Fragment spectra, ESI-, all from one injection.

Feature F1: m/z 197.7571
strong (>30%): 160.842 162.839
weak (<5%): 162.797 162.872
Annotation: Reads as inorganic or metal-containing ion. The spectrum may be mixed. Observed at 6.8 min. Collision energy 57.

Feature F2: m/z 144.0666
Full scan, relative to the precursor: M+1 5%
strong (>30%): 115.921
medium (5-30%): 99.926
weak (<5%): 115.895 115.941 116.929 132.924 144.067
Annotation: Tentative composition C6H10NO3-. Possibly formed in the source. Much of the strong signal is not assigned to this ion. Observed at 7.6 min. Collision energy 57.

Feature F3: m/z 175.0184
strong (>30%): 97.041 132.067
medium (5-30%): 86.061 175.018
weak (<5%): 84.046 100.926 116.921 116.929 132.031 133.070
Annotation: Likely formula C5H8N2O3S ([M-H]-, ion C5H7N2O3S-). Much of the strong signal is not assigned to this ion. The spectrum may be mixed. Observed at 7.8 min. Collision energy 57.

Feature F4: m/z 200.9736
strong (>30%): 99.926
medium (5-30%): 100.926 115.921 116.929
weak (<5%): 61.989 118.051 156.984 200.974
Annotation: Reads as inorganic or metal-containing ion. Observed at 8.3 min. Collision energy 57.

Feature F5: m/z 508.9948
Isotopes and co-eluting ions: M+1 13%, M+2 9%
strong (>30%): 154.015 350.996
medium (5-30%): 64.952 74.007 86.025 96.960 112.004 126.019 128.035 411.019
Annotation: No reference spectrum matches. Ranked ion formulas (unconfirmed): C12H18N2O14PS2- (score 0.12, explains 97%). Observed at 9.3 min. Collision energy 57.

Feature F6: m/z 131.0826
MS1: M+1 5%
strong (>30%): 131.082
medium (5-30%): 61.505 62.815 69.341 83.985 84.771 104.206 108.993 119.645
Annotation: Tentative composition C5H11N2O2-. This scan alone may not settle the call. Much of the strong signal is not assigned to this ion. Observed at 9.8 min. Collision energy 57.

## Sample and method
Organism listed for the study: Eggerthella lenta
MS platform: Thermo Q Exactive HF hybrid Orbitrap
Run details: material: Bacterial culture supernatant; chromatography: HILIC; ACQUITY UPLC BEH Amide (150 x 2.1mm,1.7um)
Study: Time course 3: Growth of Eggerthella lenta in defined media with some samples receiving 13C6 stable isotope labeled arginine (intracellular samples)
